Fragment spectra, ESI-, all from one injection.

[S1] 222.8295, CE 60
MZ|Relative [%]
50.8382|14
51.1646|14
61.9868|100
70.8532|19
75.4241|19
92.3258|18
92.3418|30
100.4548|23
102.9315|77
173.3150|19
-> Likely inorganic or metal-containing ion. A better scan would help confirm this. Retention time: 0.6 min.

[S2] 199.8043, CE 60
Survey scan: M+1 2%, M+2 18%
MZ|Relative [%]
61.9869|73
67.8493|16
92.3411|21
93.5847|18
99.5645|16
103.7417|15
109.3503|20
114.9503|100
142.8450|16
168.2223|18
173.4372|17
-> Likely inorganic or metal-containing ion. A better scan would help confirm this. Retention time: 0.6 min.

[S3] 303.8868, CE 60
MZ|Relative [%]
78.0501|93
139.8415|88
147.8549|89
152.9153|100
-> Likely inorganic or metal-containing ion. Retention time: 0.6 min.

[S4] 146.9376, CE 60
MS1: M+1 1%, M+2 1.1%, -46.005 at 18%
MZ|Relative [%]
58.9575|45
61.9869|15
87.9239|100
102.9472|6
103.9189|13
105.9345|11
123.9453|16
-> Likely inorganic or metal-containing ion. Retention time: 0.6 min.

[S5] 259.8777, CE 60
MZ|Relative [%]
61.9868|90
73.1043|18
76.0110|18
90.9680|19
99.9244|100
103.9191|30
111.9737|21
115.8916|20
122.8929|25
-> Likely inorganic or metal-containing ion. Retention time: 0.7 min.

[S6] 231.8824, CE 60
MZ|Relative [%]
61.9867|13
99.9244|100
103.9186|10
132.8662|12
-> Likely inorganic or metal-containing ion. A better scan would help confirm this. Retention time: 0.7 min.

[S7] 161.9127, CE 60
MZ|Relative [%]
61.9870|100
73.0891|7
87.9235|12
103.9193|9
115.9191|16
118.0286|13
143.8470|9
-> Likely inorganic or metal-containing ion. The spectrum may be mixed. Retention time: 0.7 min.

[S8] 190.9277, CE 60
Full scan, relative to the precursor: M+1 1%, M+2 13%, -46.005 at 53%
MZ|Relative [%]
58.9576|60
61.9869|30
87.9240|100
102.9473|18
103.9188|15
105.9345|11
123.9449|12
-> Likely inorganic or metal-containing ion. Retention time: 0.7 min.

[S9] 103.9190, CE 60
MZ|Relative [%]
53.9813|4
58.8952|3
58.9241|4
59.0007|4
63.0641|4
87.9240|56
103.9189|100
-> Likely inorganic or metal-containing ion. Retention time: 0.7 min.

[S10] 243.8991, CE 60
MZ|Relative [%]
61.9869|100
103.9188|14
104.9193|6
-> Likely inorganic or metal-containing ion. A better scan would help confirm this. Retention time: 0.7 min.

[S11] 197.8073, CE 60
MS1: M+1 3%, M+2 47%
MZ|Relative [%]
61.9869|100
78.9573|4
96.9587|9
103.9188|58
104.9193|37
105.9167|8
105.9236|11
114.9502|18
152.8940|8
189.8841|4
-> Likely inorganic or metal-containing ion. Retention time: 0.8 min.

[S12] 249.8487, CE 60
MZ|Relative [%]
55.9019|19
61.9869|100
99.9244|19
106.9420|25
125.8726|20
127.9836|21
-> Likely inorganic or metal-containing ion. Retention time: 0.8 min.

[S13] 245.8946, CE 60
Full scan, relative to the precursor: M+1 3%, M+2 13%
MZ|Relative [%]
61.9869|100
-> Likely inorganic or metal-containing ion. A better scan would help confirm this. Retention time: 0.8 min.

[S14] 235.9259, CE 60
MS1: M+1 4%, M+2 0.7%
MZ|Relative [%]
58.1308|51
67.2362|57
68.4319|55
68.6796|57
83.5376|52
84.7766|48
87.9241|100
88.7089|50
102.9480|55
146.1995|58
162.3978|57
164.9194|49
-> Likely inorganic or metal-containing ion. A better scan would help confirm this. Retention time: 0.8 min.

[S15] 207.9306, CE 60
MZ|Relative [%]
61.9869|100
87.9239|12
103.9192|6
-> Likely inorganic or metal-containing ion. The spectrum may be mixed. Retention time: 0.8 min.

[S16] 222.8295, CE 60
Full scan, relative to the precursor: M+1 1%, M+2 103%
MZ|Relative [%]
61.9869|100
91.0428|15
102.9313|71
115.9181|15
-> Likely inorganic or metal-containing ion. Retention time: 0.8 min.

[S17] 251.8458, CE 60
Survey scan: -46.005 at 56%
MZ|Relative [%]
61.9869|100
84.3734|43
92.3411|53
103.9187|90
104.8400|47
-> Likely inorganic or metal-containing ion. A better scan would help confirm this. Retention time: 0.8 min.

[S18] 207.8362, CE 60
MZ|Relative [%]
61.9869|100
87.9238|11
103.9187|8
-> Likely inorganic or metal-containing ion. The spectrum may be mixed. Retention time: 0.9 min.

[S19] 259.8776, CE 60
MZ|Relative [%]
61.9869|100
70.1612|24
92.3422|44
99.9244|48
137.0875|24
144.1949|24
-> Likely inorganic or metal-containing ion. A better scan would help confirm this. Retention time: 0.9 min.

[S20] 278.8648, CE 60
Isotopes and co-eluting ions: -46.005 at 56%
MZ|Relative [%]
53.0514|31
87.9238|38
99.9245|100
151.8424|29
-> Likely inorganic or metal-containing ion. Retention time: 0.9 min.

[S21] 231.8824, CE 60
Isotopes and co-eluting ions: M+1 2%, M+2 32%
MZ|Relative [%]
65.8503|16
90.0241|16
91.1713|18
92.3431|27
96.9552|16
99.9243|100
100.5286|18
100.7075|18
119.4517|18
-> Likely inorganic or metal-containing ion. A better scan would help confirm this. Retention time: 0.9 min.

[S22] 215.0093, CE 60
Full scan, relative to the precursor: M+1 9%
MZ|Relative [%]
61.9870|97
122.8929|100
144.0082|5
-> Likely inorganic or metal-containing ion. Retention time: 0.9 min.

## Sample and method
Organism: Rattus norvegicus
Instrument: Thermo Q Exactive Orbitrap
Preparation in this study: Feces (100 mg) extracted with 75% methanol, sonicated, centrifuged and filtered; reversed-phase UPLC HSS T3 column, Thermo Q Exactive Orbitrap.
Health: CCl4-induced liver fibrosis
Time: 2 weeks
Treatment: normal saline (CCl4 model control)
Material: feces
Run details: sample source: normal saline
Title: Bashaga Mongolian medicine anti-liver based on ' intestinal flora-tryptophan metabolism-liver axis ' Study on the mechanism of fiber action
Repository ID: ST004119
